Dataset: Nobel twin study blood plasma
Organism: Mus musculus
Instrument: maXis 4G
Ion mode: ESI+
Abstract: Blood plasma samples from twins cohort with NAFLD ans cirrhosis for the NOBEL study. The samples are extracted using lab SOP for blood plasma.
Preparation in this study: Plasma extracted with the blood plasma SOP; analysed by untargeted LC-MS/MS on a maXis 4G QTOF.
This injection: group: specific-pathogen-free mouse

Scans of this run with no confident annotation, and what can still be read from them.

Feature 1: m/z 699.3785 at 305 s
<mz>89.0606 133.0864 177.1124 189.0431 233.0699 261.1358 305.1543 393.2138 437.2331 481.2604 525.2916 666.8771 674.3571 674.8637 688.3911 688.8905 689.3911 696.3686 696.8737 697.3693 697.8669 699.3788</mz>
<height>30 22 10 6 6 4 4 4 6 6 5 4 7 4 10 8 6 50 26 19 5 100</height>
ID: Best ion formula, uncertain: C30H60NaO16+. This ion alone may not settle the call.

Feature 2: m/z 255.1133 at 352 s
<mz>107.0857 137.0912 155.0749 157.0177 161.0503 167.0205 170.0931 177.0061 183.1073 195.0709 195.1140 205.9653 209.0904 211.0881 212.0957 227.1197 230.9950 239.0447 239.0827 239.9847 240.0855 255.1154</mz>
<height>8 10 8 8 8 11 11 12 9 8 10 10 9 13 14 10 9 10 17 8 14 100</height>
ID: Best ion formula, uncertain: C15H15N2O2+.

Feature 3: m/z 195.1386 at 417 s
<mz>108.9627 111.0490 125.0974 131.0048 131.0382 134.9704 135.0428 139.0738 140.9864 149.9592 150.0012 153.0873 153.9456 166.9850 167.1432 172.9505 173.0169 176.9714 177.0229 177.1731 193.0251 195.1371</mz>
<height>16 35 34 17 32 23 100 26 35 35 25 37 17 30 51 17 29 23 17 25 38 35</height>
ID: Best ion formula, uncertain: C12H19O2+. A better scan would help confirm this.

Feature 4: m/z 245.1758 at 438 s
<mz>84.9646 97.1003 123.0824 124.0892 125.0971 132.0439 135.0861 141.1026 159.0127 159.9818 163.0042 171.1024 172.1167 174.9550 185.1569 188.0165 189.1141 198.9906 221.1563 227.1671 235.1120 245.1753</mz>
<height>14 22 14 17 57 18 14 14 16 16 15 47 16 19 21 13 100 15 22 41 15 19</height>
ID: The ion is C13H25O4+. A better scan would help confirm this.

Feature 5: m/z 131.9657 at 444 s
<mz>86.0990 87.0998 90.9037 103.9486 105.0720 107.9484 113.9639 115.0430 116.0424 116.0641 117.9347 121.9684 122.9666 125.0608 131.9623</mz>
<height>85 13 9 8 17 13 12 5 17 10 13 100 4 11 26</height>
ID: Likely inorganic or metal-containing ion. A better scan would help confirm this. Confidence 0.69.

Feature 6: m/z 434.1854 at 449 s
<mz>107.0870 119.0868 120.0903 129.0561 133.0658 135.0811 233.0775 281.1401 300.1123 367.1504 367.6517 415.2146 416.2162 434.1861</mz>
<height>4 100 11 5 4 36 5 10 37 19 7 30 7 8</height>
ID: Fragments with one fitting formula: 129.0561 C6H9O3+, 119.0868 C9H11+.

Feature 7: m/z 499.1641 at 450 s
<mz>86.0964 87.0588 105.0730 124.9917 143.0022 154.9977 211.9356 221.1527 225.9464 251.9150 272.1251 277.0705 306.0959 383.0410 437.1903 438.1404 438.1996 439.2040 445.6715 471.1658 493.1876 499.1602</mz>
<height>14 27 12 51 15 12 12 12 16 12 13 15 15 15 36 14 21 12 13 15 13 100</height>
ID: Fragments with one fitting formula: 86.0964 C5H12N+. Often a marker: 86.0964 (leucine or isoleucine immonium); isomers are possible.

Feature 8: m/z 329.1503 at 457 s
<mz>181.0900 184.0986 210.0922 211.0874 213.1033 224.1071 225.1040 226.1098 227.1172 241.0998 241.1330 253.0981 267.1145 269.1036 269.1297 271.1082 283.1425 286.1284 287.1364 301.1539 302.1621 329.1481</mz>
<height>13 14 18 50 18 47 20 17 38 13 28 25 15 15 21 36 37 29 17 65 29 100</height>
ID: Losses from the precursor: C2H4O2 to 269.1297.

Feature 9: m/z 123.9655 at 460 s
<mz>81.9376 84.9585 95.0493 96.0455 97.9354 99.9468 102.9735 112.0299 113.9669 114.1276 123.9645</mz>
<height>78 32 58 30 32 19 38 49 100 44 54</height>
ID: Likely inorganic or metal-containing ion. Confidence 0.65.

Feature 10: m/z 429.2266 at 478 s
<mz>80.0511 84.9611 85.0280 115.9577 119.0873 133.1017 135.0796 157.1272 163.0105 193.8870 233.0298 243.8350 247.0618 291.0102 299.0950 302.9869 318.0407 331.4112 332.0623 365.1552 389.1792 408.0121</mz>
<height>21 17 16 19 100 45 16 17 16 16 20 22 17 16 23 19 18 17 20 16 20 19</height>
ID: Fragments with one fitting formula: 133.1017 C10H13+, 85.0280 C4H5O2+.

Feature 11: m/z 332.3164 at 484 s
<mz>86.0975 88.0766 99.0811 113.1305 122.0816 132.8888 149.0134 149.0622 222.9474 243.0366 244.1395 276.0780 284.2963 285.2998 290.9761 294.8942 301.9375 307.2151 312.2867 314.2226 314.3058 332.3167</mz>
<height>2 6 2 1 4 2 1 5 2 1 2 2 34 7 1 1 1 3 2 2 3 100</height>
<label>"C5H12N+" "C4H10NO+" "C6H11O+" "" "C4H12NO3+" "" "" "" "" "" "" "" "C18H38NO+ loss of CH4O2" "" "" "" "" "" "" "" "C19H40NO2+ loss of H2O" "precursor"</label>
ID: Best ion formula, uncertain: C19H42NO3+. Confidence 0.89.

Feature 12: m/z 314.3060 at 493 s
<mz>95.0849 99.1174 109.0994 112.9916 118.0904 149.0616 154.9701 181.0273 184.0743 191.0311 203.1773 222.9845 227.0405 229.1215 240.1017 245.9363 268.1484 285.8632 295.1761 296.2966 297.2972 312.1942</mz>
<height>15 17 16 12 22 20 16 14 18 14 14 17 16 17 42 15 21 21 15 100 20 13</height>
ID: The ion is C19H40NO2+. Much of the strong signal is not assigned to this ion.

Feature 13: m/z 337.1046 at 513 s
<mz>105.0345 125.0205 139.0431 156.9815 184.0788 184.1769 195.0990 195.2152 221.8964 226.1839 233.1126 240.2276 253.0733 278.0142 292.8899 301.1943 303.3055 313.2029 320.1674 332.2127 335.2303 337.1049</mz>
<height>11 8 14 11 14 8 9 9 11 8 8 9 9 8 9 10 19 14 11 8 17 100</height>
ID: No annotation.

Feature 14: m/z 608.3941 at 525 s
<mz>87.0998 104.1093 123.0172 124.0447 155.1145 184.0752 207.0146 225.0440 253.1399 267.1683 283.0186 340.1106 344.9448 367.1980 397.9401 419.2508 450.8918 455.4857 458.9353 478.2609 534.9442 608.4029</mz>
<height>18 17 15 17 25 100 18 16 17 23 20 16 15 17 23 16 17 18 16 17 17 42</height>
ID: The ion is C30H59NO9P+. A better scan would help confirm this. Much of the strong signal is not assigned to this ion.

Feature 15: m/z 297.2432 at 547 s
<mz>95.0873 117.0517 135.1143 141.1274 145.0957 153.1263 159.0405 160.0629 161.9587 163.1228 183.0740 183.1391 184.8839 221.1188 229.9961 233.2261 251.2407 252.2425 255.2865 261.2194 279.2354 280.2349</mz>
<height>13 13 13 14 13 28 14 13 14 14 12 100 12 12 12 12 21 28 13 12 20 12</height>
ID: The ion is C18H33O3+.
